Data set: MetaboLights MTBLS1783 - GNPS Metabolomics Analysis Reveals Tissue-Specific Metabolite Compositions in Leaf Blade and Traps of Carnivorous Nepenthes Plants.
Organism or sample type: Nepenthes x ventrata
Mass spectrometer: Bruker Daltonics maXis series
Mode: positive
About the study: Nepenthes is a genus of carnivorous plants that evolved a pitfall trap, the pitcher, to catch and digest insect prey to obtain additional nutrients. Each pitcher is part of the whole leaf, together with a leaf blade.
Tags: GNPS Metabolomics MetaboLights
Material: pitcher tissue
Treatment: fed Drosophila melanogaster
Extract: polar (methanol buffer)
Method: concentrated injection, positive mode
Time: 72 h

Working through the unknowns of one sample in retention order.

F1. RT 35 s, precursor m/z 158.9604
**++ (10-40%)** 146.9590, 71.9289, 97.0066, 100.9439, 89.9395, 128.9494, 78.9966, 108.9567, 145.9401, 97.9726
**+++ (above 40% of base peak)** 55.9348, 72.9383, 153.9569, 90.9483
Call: Reads as inorganic or metal-containing ion.

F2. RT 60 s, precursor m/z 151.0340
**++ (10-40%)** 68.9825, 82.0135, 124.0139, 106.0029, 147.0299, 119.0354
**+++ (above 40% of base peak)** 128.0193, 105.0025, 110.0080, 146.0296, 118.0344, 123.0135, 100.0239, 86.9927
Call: Reads as magnesium adduct ion (MgC5H7N2O2+). This scan alone may not settle the call.

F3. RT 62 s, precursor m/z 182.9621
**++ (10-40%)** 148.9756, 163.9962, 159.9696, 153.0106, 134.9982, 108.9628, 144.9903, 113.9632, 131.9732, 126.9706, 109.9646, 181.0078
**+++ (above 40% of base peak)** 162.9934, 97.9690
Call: Reads as inorganic or metal-containing ion.

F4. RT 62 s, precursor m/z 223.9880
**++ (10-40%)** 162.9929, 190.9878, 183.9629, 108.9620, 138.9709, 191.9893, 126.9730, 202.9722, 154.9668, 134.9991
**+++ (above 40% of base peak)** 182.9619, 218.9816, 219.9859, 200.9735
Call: Reads as inorganic or metal-containing ion.

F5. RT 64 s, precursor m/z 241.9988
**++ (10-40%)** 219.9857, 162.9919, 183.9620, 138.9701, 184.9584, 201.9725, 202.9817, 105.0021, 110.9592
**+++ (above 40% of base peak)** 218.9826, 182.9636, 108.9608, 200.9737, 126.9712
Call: Reads as inorganic or metal-containing ion.

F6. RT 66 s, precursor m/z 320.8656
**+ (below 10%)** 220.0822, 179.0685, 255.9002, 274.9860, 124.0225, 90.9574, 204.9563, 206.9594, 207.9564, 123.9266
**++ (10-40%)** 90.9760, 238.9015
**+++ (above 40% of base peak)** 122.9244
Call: Reads as inorganic or metal-containing ion.

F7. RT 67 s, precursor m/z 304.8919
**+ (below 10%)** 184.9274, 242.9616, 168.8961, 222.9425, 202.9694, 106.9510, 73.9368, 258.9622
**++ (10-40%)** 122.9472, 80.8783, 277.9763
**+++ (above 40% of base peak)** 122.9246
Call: Reads as inorganic or metal-containing ion.

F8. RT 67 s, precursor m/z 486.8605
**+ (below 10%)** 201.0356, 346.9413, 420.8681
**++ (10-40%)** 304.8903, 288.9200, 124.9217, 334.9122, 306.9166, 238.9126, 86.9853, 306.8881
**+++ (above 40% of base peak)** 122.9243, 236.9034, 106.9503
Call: Reads as inorganic or metal-containing ion.

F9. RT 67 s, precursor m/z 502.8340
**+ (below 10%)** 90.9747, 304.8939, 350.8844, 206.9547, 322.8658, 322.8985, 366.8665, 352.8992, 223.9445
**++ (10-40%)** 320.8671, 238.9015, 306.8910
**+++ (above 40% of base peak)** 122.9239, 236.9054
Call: Reads as inorganic or metal-containing ion.

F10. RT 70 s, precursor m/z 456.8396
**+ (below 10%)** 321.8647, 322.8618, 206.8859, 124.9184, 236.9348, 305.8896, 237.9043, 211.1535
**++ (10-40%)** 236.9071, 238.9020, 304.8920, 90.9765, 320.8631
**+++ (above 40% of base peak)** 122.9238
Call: Reads as inorganic or metal-containing ion.

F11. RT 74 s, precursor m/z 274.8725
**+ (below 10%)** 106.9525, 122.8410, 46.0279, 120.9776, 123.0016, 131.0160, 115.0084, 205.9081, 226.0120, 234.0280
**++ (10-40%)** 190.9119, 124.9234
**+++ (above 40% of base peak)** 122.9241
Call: Reads as inorganic or metal-containing ion.

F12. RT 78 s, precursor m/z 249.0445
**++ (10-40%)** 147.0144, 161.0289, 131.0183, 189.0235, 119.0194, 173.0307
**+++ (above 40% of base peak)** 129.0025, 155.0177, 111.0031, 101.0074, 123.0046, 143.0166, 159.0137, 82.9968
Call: Losses from the precursor: C2H4O2 to 189.0235.

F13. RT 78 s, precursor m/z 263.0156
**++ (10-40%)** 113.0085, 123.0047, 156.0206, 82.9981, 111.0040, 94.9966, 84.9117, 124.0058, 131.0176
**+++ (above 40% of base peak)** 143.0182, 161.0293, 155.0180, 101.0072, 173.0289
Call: Ion formula probably C7H12KO8+. Another ion of the same compound would help confirm this.

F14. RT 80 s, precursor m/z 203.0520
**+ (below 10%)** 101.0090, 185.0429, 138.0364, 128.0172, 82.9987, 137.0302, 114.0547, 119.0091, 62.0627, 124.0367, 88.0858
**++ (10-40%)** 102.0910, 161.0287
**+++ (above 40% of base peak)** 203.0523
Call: Unassigned.

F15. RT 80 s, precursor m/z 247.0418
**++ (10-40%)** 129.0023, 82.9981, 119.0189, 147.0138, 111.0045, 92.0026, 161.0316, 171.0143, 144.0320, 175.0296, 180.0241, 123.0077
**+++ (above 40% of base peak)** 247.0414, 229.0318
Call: Losses from the precursor: H2O to 229.0318. Ion formula probably C7H12NaO8+. This scan alone may not settle the call.
